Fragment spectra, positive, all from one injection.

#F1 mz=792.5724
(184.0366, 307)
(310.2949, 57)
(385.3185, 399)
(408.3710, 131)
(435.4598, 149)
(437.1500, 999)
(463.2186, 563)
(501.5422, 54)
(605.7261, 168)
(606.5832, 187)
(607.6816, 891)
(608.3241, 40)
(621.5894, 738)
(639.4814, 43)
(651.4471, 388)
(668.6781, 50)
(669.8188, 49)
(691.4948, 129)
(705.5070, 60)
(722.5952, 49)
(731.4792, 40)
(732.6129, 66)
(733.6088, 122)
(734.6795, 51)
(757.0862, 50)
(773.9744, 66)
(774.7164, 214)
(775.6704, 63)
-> Best ion formula, uncertain: C42H83NO10P+. Much of the strong signal is not assigned to this ion. Observed at 2774 s.

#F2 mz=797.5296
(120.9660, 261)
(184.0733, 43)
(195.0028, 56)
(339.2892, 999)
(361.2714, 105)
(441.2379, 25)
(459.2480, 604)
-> Best ion formula, uncertain: C42H79NaO10P+. Observed at 2780 s.
Peak assignments: m/z 195.0028 C3H9NaO6P+; m/z 339.2892 C21H39O3+; m/z 361.2714 C21H38NaO3+; m/z 459.2480 C21H41NaO7P+

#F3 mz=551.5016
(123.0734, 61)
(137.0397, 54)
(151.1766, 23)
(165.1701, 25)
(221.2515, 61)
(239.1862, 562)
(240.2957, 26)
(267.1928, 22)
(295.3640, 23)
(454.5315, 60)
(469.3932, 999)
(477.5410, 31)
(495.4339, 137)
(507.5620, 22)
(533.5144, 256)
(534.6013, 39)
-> Ion formula C35H67O4+; adduct and structure open. This scan alone may not settle the call. Much of the strong signal is not assigned to this ion. Observed at 2799 s.

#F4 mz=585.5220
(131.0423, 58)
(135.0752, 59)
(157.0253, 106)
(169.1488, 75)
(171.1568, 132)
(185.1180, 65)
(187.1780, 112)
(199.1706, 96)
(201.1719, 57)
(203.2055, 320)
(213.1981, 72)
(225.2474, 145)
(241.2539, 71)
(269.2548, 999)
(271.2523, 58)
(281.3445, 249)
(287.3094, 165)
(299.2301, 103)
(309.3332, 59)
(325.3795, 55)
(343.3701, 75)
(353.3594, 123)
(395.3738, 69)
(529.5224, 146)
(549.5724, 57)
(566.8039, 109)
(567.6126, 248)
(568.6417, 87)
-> Best ion formula, uncertain: C39H69O3+. This scan alone may not settle the call. Much of the strong signal is not assigned to this ion. Observed at 2801 s.

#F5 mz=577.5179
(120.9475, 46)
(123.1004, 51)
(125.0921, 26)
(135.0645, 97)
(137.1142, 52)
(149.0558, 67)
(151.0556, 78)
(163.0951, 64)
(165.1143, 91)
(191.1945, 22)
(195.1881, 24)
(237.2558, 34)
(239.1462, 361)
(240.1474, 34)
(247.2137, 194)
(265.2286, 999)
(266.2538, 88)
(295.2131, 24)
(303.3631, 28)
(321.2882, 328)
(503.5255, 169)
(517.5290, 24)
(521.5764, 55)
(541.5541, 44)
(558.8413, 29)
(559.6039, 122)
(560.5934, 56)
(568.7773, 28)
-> Ion formula C37H69O4+; adduct and structure open. This scan alone may not settle the call. Much of the strong signal is not assigned to this ion. Observed at 2836 s.

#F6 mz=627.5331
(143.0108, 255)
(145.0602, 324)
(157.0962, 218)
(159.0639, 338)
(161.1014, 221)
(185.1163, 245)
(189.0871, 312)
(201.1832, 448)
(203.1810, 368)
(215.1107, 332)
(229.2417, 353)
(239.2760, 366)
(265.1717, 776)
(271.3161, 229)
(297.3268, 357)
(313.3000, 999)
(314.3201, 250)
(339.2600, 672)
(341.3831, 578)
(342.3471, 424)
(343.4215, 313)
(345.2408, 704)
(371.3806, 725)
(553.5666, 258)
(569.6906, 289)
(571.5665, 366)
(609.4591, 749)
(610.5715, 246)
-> Ion formula C41H71O4+; adduct and structure open. This scan alone may not settle the call. Much of the strong signal is not assigned to this ion. Observed at 2858 s.

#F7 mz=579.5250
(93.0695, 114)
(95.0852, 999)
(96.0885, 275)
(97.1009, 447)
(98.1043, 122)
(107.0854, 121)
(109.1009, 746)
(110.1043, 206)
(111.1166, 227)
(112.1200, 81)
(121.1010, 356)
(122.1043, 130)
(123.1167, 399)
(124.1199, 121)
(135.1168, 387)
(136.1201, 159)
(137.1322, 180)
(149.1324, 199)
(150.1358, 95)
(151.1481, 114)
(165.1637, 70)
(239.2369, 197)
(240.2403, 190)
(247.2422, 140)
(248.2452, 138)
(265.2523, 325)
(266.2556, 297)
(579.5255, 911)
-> By mass alone: 165.1637 C12H21+, 151.1481 C11H19+, 149.1324 C11H17+, 137.1322 C10H17+, 135.1168 C10H15+, 123.1167 C9H15+, 121.1010 C9H13+, 111.1166 C8H15+, 109.1009 C8H13+, 107.0854 C8H11+, 97.1009 C7H13+, 95.0852 C7H11+, 93.0695 C7H9+. No confident formula. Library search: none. Observed at 2877 s.

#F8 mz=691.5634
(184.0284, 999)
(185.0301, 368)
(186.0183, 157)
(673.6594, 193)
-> Likely inorganic or metal-containing ion. This scan alone may not settle the call. Estimated probability 0.78. Observed at 2879 s.

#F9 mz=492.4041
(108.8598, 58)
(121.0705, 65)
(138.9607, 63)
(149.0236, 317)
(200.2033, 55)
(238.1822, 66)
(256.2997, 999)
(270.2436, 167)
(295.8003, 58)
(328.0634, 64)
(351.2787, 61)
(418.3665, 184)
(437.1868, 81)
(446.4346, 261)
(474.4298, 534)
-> Best ion formula, uncertain: C30H54NO4+. This scan alone may not settle the call. Estimated probability 0.74. Observed at 2883 s.
Peak assignments: m/z 149.0236 C8H5O3+; m/z 256.2997 C17H38N+; m/z 270.2436 C16H32NO2+; m/z 418.3665 C27H48NO2+

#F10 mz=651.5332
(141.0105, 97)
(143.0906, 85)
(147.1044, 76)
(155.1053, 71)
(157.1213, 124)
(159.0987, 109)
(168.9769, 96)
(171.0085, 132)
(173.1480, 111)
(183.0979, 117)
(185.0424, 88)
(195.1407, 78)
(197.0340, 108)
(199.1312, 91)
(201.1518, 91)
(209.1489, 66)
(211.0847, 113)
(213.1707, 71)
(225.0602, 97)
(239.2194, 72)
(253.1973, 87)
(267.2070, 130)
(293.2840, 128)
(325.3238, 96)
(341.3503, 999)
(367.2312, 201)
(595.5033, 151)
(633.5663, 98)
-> Ion formula C43H71O4+; adduct and structure open. This scan alone may not settle the call. Much of the strong signal is not assigned to this ion. Observed at 2901 s.

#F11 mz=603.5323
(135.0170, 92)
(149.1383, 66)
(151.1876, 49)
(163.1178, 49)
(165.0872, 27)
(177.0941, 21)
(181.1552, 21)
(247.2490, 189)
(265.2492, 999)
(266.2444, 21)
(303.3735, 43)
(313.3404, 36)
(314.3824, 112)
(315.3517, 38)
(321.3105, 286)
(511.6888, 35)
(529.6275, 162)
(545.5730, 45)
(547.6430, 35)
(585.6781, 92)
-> Ion formula C39H71O4+; adduct and structure open. This scan alone may not settle the call. Much of the strong signal is not assigned to this ion. Observed at 2903 s.

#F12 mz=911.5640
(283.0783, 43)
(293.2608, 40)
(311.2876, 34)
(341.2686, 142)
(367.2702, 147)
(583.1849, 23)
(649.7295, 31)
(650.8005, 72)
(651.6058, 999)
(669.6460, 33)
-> Ion C49H84O13P+, likely [M+H]+ of C49H83O13P; structure open. Class: Glycerophospholipids. This scan alone may not settle the call. Estimated probability 0.87. Observed at 2913 s.
Peak assignments: m/z 341.2686 C20H37O4+; m/z 367.2702 C18H39O7+; m/z 651.6058 C45H79O2+

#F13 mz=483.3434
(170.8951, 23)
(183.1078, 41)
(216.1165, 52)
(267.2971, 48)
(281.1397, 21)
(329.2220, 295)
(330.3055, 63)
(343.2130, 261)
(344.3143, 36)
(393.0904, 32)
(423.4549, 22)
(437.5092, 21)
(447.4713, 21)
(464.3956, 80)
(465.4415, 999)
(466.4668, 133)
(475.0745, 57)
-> Best ion formula, uncertain: C29H48NaO4+. Another ion of the same compound would help confirm this. Observed at 2915 s.

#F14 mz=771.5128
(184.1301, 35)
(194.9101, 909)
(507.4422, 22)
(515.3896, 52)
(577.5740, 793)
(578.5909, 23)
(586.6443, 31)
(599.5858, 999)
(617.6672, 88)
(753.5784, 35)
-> Best ion formula, uncertain: C40H77NaO10P+. Another ion of the same compound would help confirm this. Much of the strong signal is not assigned to this ion. Observed at 2944 s.

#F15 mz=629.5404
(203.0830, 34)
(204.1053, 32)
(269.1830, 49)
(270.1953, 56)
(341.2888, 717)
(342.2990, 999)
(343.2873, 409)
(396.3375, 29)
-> Best ion formula, uncertain: C41H71O4+. What was isolated is the M+2 isotope of that ion. Observed at 2952 s.

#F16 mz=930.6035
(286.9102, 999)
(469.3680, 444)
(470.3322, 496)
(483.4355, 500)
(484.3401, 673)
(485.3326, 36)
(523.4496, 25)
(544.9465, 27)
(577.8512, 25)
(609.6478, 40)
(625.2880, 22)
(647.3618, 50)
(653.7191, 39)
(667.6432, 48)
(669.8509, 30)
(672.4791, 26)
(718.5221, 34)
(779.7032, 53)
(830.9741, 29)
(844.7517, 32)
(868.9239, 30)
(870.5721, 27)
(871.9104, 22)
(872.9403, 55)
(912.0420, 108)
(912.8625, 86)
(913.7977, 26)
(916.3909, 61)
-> Best ion formula, uncertain: C49H89NO13P+. This scan alone may not settle the call. Estimated probability 0.72. Observed at 2984 s.
Peak assignments: m/z 469.3680 C31H49O3+; m/z 470.3322 C22H48NO9+

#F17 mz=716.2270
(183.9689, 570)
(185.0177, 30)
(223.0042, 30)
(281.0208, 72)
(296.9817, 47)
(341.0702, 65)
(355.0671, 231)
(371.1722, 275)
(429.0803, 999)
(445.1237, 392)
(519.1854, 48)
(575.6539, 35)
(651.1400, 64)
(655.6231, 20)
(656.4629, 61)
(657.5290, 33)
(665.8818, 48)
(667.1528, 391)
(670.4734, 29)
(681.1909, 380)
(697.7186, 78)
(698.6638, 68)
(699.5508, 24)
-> Likely siloxane background ion. This scan alone may not settle the call. Estimated probability 0.93. Observed at 2985 s.

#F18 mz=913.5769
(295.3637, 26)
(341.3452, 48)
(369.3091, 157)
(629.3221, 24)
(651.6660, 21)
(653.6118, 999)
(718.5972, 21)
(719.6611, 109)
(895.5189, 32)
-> Ion C49H86O13P+, likely [M+H]+ of C49H85O13P; structure open. This scan alone may not settle the call. Estimated probability 0.92. Observed at 2995 s.

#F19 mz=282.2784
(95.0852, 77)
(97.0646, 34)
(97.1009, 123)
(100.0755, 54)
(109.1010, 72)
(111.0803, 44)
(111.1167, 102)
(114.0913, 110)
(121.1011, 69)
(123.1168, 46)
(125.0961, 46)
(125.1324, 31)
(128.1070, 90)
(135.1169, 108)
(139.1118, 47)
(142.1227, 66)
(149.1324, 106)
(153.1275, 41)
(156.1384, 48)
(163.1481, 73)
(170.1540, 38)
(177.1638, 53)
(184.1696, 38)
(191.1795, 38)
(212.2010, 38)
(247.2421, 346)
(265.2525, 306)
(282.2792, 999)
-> Tentatively the lipid FA 18:1 amide (C18H35NO, [M+H]+). Estimated probability 0.61. Observed at 3021 s.
Peak assignments: m/z 95.0852 C7H11+; m/z 97.0646 C6H9O+; m/z 97.1009 C7H13+; m/z 100.0755 C5H10NO+; m/z 109.1010 C8H13+; m/z 111.0803 C7H11O+; m/z 111.1167 C8H15+; m/z 114.0913 C6H12NO+; m/z 121.1011 C9H13+; m/z 123.1168 C9H15+; m/z 125.0961 C8H13O+; m/z 125.1324 C9H17+; m/z 128.1070 C7H14NO+; m/z 135.1169 C10H15+; m/z 139.1118 C9H15O+; m/z 142.1227 C8H16NO+; m/z 149.1324 C11H17+; m/z 153.1275 C10H17O+; m/z 156.1384 C9H18NO+; m/z 170.1540 C10H20NO+; m/z 184.1696 C11H22NO+; m/z 212.2010 C13H26NO+; m/z 247.2421 C18H31+; m/z 265.2525 C18H33O+; m/z 282.2792 precursor

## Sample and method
Organism: Homo sapiens
MS platform: LTQ Orbitrap Velos
Study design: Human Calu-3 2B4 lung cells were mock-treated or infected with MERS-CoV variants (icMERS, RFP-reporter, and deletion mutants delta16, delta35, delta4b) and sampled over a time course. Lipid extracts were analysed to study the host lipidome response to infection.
Time: 3 hours
Material: Calu-3 2B4 cells
Method: lipidomics, positive mode
Treatment: icMERS-CoV infection
Dataset: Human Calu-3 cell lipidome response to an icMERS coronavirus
